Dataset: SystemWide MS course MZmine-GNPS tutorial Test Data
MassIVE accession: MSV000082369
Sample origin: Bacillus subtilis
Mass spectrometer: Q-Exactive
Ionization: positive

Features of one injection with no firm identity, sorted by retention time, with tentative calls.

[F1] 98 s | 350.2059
+++ > 50 %: 350.2055 [C16H29N3NaO4+ precursor]
++ 10–50 %: 138.0526 [C5H9NNaO2+],253.1521 [C11H22N2NaO3+ (C5H7NO lost)]
+ ≤ 10 %: 86.0965 [C5H12N+],110.0713,140.0682 [C5H11NNaO2+],154.0838 [C6H13NNaO2+],156.0770,164.0683 [C7H11NNaO2+],251.1364
Assignment: Likely formula C16H29N3O4 ([M+Na]+, ion C16H29N3NaO4+). Likely class: Carboxylic acids and derivatives.
Candidates for C16H29N3O4 [M+Na]+, with the chance of each: Val-Leu-Pro, CC(C)CC(NC(=O)C(N)C(C)C)C(=O)N1CCCC1C(=O)O: 0.22; Val-Ile-Pro, CCC(C)C(NC(=O)C(N)C(C)C)C(=O)N1CCCC1C(=O)O: 0.14; something else: 0.64

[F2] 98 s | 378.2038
+++ > 50 %: 279.1337 [C14H19N2O4+ (C5H9NO lost)]
++ 10–50 %: 169.1337 [C9H17N2O+],197.1285 [C10H17N2O2+],378.2044 [C19H28N3O5+ precursor]
+ ≤ 10 %: 110.0714 [C5H8N3+],120.0807,182.0815 [C9H12NO3+],231.0977 [C9H15N2O5+]
Assignment: [M+H]+ of C19H27N3O5; a weak lead is Val-Pro-Tyr, CC(C)C(N)C(=O)N1CCCC1C(=O)NC(Cc1ccc(O)cc1)C(=O)O or something close to it. Likely class: Carboxylic acids and derivatives.
Candidates for C19H27N3O5 [M+H]+, with the chance of each: Val-Pro-Tyr, CC(C)C(N)C(=O)N1CCCC1C(=O)NC(Cc1ccc(O)cc1)C(=O)O: 0.66; something else: 0.34

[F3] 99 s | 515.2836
+++ > 50 %: 201.1234 [C9H17N2O3+]
++ 10–50 %: 86.0967 [C5H12N+],129.1023 [C6H13N2O+],198.0876 [C8H12N3O3+],216.0986 [C8H14N3O4+],226.1188 [C10H16N3O3+],297.1548
+ ≤ 10 %: 84.0810 [C5H10N+],315.1663 [C13H23N4O5+],345.1793
Assignment: Likely formula C22H38N6O8 ([M+H]+, ion C22H39N6O8+). This ion alone may not settle the call.

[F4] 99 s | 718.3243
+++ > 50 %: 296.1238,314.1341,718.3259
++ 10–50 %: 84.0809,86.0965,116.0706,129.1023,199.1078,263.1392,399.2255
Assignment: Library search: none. Tentative formulas, best first: C28H52N3O18+ 0.24. Small ions: 129.1023 C6H13N2O+, 116.0706 C5H10NO2+, 86.0965 C5H12N+, 84.0809 C5H10N+. Often a marker: 86.0965 (leucine or isoleucine immonium), 84.0809 (lysine or pipecolate immonium); isomers are possible.

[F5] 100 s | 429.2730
+++ > 50 %: 86.0965 [C5H12N+],169.1337 [C9H17N2O+],183.1493 [C10H19N2O+],197.1286 [C10H17N2O2+],211.1443 [C11H19N2O2+],330.2023 [C15H28N3O5+ (C5H9NO lost)],429.2730 [C20H37N4O6+ precursor]
++ 10–50 %: 215.1393 [C10H19N2O3+],310.2119 [C16H28N3O3+],312.1913 [C15H26N3O4+]
Assignment: Best ion formula, uncertain: C20H37N4O6+. Likely class: Polypeptides.

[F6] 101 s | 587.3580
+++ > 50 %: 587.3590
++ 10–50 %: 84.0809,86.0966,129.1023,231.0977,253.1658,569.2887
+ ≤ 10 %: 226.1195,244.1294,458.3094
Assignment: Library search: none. No confident formula. Small ions: 129.1023 C6H13N2O+, 86.0966 C5H12N+, 84.0809 C5H10N+. Often a marker: 86.0966 (leucine or isoleucine immonium), 84.0809 (lysine or pipecolate immonium); isomers are possible.

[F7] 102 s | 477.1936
+++ > 50 %: 477.1940 [C20H30N4NaO8+ precursor]
++ 10–50 %: 110.0713 [C5H8N3+],237.1211 [C10H18N2NaO3+],263.0635 [C10H12N2NaO5+],281.0740 [C10H14N2NaO6+],378.1277 [C15H21N3NaO7+ (C5H9NO lost)]
+ ≤ 10 %: 138.0527 [C5H9NNaO2+],229.1544 [C11H21N2O3+],235.0686 [C9H12N2NaO4+],235.1196 [C11H15N4O2+]
Assignment: Likely formula C20H30N4O8 ([M+Na]+, ion C20H30N4NaO8+).
Candidates for C20H30N4O8 [M+Na]+, with the chance of each: CC(C)C(NC(=O)C1CCCN1C(=O)C(CCC(=O)O)NC(=O)C1CCC(=O)N1)C(=O)O (in silico): 0.21; something else: 0.79

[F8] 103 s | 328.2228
+++ > 50 %: 86.0966 [C5H12N+],116.0707 [C5H10NO2+],185.1652 [C10H21N2O+]
++ 10–50 %: 213.1599 [C11H21N2O2+]
+ ≤ 10 %: 84.0810 [C5H10N+],120.0810,229.1549 [C11H21N2O3+ (C5H9NO lost)]
Assignment: [M+H]+ of C16H29N3O4; a weak lead is Leu-Val-Pro, CC(C)CC(N)C(=O)NC(C(=O)N1CCCC1C(=O)O)C(C)C or something close to it. Likely class: Carboxylic acids and derivatives.
Candidates for C16H29N3O4 [M+H]+, with the chance of each: Ile-Val-Pro, CCC(C)C(N)C(=O)NC(C(=O)N1CCCC1C(=O)O)C(C)C: 0.10; Val-Ile-Pro, CCC(C)C(NC(=O)C(N)C(C)C)C(=O)N1CCCC1C(=O)O: 0.08; Leu-Val-Pro, CC(C)CC(N)C(=O)NC(C(=O)N1CCCC1C(=O)O)C(C)C: 0.06; Val-Leu-Pro, CC(C)CC(NC(=O)C(N)C(C)C)C(=O)N1CCCC1C(=O)O: 0.04; something else: 0.72

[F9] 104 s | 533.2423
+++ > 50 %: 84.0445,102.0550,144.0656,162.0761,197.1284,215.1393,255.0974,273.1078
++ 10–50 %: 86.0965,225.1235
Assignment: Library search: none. No confident formula. Small ions: 162.0761 C6H12NO4+, 144.0656 C6H10NO3+, 102.0550 C4H8NO2+, 86.0965 C5H12N+, 84.0445 C4H6NO+. Often a marker: 86.0965 (leucine or isoleucine immonium), 84.0445 (glutamate or glutamine fragment); isomers are possible.

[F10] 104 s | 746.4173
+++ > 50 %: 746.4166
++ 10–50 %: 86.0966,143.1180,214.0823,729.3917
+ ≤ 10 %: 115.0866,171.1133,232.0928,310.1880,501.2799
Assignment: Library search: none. Tentative formulas, best first: C46H56N3O6+ 0.44. Mass differences fit NH3 to 729.3917. Small ions: 171.1133 C8H15N2O2+, 143.1180 C7H15N2O+, 115.0866 C5H11N2O+, 86.0966 C5H12N+. Often a marker: 86.0966 (leucine or isoleucine immonium); isomers are possible.

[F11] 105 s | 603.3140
+++ > 50 %: 244.1292 [C10H18N3O4+]
++ 10–50 %: 136.0757 [C8H10NO+],147.0764 [C5H11N2O3+],169.1336 [C9H17N2O+],197.1285 [C10H17N2O2+],603.3141 [C29H43N6O8+ precursor]
+ ≤ 10 %: 130.0499 [C5H8NO3+],227.1028 [C10H15N2O4+],233.1285 [C13H17N2O2+],407.1926 [C19H27N4O6+]
Assignment: Likely CC(C)C(N)C(=O)N1CCCC1C(=O)NC(Cc1ccc(O)cc1)C(=O)N1CCCC1C(=O)NC(CCC(N)=O)C(=O)O or a close isomer (C29H42N6O8, [M+H]+). Likely class: Polypeptides.
Candidates for C29H42N6O8 [M+H]+, with the chance of each: CC(C)C(N)C(=O)N1CCCC1C(=O)NC(Cc1ccc(O)cc1)C(=O)N1CCCC1C(=O)NC(CCC(N)=O)C(=O)O: 0.78; something else: 0.22

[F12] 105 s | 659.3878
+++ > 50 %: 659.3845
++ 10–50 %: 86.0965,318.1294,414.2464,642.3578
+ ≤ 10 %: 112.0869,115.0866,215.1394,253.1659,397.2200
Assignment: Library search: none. Tentative formulas, best first: C31H55N4O11+ 0.29. Small ions: 115.0866 C5H11N2O+, 112.0869 C5H10N3+, 86.0965 C5H12N+. Often a marker: 86.0965 (leucine or isoleucine immonium); isomers are possible.

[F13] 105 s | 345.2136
+++ > 50 %: 186.1237 [C8H16N3O2+],295.1361,314.6609
++ 10–50 %: 86.0966 [C5H12N+],129.1022 [C6H13N2O+],214.1179 [C9H16N3O3+],215.1160,232.1421,272.1332,328.1974
Assignment: Best ion formula, uncertain: C15H29N4O5+. The call may need more than this one scan.

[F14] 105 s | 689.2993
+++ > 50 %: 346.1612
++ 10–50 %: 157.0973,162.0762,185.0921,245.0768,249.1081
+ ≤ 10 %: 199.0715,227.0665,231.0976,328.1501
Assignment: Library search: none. No confident formula. Small ions: 162.0762 C6H12NO4+, 157.0973 C7H13N2O2+.

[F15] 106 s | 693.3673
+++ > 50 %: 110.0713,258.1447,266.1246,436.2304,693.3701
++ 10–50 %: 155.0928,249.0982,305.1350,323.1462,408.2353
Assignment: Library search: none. No confident formula. Small ions: 155.0928 C6H11N4O+, 110.0713 C5H8N3+. Often a marker: 110.0713 (histidine immonium); isomers are possible.
